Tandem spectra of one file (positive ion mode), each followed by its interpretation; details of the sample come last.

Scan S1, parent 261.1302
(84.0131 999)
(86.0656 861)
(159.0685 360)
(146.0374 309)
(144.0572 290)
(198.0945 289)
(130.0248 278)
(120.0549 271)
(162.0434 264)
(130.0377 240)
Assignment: By mass alone: 120.0549 C6H6N3+. No confident formula. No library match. RT = 65 s

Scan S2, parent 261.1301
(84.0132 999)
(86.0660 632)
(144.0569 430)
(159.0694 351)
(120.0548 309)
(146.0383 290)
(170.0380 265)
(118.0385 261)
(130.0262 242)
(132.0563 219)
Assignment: By mass alone: 120.0548 C6H6N3+. No confident formula. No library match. RT = 67 s

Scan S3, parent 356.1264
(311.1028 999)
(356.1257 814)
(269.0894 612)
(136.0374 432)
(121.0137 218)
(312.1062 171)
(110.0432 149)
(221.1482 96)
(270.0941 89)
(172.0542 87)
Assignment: Precursor loses CH3NO to 311.1028. No confident formula. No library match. RT = 71 s

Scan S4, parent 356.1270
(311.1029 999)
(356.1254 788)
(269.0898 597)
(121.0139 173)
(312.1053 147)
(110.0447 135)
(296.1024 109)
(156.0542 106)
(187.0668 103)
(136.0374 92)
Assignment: Formula candidates: C16H23NO6P+ (score 0.61, explains 57%). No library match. RT = 74 s

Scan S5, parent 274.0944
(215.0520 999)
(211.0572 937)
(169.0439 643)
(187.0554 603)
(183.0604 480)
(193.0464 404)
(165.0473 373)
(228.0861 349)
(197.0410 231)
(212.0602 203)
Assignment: No confident formula. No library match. RT = 77 s

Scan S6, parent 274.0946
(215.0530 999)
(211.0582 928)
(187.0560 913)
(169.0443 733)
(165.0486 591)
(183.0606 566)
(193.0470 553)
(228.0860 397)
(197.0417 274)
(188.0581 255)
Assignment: No confident formula. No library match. RT = 78 s

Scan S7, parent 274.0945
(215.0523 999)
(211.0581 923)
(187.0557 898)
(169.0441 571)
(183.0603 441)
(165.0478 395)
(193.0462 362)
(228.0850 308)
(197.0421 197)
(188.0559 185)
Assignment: No confident formula. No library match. RT = 80 s

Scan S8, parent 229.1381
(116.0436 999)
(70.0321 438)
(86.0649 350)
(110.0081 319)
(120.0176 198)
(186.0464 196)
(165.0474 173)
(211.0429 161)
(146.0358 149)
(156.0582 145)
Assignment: No confident formula. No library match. RT = 81 s

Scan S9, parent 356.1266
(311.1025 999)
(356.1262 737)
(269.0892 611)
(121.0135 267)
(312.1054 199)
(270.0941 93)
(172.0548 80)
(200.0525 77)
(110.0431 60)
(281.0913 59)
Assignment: Formula candidates: C16H20F2N3O2S+ (score 0.27, explains 72%). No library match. RT = 83 s

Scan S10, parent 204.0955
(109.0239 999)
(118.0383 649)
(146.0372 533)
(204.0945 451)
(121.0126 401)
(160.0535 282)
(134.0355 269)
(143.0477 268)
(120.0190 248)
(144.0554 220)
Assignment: No confident formula. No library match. RT = 83 s

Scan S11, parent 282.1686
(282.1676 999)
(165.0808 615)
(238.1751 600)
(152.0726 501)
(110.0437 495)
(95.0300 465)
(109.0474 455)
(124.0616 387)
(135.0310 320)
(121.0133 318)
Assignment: No confident formula. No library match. RT = 85 s

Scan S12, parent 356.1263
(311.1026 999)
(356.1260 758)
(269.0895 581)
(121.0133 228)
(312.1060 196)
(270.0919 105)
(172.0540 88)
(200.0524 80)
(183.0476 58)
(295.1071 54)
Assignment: Precursor loses CH3NO to 311.1026. Formula candidates: C13H23N3NaO5S+ (score 0.09, explains 83%). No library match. RT = 86 s

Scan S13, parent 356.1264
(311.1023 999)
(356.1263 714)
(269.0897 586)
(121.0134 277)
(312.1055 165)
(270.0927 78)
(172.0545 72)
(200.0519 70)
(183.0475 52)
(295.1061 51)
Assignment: Formula candidates: C16H20F2N3O2S+ (score 0.27, explains 70%). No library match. RT = 88 s

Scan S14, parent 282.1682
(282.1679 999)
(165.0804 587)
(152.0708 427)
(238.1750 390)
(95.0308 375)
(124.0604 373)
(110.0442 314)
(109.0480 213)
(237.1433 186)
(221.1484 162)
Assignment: By mass alone: 152.0708 C8H10NO2+. No confident formula. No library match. RT = 89 s

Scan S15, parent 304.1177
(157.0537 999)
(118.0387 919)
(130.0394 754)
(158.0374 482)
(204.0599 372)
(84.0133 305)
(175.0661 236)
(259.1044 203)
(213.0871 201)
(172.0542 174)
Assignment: By mass alone: 130.0394 C7H4N3+. No confident formula. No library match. RT = 92 s

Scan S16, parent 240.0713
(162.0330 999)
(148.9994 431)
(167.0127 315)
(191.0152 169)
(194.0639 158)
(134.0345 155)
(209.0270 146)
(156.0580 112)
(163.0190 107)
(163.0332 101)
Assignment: Probably not a sample metabolite as such: calcium adduct ion, CaC10H17N2Cl+. Estimated probability 0.54. RT = 97 s

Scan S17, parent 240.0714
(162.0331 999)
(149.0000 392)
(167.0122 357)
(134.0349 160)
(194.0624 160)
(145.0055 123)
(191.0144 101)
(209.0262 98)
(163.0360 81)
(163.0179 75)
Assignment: Probably not a sample metabolite as such: calcium adduct ion, CaC10H17N2Cl+. Estimated probability 0.54. RT = 98 s

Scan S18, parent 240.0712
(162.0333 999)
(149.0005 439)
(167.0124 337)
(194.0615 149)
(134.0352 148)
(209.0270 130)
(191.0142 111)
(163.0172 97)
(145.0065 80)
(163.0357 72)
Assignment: Probably not a sample metabolite as such: calcium adduct ion, CaC10H17N2Cl+. Estimated probability 0.54. RT = 99 s

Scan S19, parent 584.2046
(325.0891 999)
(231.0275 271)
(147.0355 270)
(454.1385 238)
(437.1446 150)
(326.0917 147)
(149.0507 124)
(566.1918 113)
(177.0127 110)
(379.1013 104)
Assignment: Precursor loses H2O to 566.1918. Formula candidates: C27H35N3NaO8S+ (score 0.13, explains 100%). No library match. RT = 101 s

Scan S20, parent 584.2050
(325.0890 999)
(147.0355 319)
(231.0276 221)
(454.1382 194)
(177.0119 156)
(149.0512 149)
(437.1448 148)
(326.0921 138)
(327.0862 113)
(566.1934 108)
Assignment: Precursor loses H2O to 566.1934. Formula candidates: C27H35N3NaO8S+ (score 0.11, explains 100%). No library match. RT = 102 s

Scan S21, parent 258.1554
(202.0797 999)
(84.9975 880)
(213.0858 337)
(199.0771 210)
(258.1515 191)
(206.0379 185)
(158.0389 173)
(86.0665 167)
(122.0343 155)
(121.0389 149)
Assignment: By mass alone: 122.0343 C5H4N3O+. No confident formula. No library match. RT = 107 s

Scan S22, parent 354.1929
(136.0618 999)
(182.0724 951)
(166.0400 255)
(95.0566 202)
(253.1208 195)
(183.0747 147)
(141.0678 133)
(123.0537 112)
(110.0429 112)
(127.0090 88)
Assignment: No confident formula. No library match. RT = 109 s

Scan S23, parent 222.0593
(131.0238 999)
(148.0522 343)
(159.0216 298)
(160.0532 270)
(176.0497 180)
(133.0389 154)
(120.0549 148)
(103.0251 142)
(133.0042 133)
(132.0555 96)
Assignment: No confident formula. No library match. RT = 112 s

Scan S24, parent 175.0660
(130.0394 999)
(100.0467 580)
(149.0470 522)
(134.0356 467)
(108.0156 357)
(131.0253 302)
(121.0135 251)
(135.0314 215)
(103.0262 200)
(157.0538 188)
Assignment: Precursor loses H2O to 157.0538. No confident formula. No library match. RT = 113 s

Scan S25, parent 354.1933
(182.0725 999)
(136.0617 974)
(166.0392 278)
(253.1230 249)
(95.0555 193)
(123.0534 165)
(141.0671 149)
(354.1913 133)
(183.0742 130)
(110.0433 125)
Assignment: No confident formula. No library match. RT = 113 s

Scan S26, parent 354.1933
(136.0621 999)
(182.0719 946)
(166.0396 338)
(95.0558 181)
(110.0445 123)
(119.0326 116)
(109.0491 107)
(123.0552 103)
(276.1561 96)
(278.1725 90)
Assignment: By mass alone: 109.0491 C3H9O4+. No confident formula. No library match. RT = 118 s

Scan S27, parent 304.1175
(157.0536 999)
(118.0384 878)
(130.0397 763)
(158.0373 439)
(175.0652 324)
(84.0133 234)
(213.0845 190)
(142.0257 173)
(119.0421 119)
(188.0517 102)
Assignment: By mass alone: 130.0397 C7H4N3+. No confident formula. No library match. RT = 119 s

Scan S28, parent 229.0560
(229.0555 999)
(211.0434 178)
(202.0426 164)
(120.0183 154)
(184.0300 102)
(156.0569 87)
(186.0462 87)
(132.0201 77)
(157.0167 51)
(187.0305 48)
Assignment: No confident formula. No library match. RT = 119 s

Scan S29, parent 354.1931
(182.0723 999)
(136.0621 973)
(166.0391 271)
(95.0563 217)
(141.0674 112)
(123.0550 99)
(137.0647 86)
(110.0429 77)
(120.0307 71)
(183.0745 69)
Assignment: No confident formula. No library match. RT = 121 s

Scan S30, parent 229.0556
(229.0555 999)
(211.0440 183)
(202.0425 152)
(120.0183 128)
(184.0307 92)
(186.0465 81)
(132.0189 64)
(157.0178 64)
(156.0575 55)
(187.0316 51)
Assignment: Precursor loses H2O to 211.0440. No confident formula. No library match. RT = 123 s

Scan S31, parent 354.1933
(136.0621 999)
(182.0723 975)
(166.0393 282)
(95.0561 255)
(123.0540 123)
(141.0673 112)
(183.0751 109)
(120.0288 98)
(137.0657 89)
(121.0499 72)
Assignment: No confident formula. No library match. RT = 124 s

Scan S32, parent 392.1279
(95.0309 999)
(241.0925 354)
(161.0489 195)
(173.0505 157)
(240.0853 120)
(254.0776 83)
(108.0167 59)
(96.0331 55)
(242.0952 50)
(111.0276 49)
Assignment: Formula candidates: C16H21F3N3O3S+ (score 0.21, explains 93%). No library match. RT = 133 s

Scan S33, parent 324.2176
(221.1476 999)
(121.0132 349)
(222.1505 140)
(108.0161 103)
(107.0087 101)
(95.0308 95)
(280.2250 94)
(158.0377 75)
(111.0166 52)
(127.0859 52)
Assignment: Tentative composition C18H30NO4+. A better scan would help confirm this. Some main peaks are unassigned, so the spectrum may be mixed. RT = 135 s

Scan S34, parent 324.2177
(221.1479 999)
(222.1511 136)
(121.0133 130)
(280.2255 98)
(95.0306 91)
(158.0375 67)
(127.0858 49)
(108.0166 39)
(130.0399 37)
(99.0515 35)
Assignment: Tentative composition C18H30NO4+. A better scan would help confirm this. Some main peaks are unassigned, so the spectrum may be mixed. RT = 136 s

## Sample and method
Sample origin: Agaricus buckmacadooi
Instrument: impact HD
Extract: methanol
Material: mushroom fruiting body tissue
Setting: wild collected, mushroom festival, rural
Dataset: Mount Pisgah Mushrooms 2019 Samples
MassIVE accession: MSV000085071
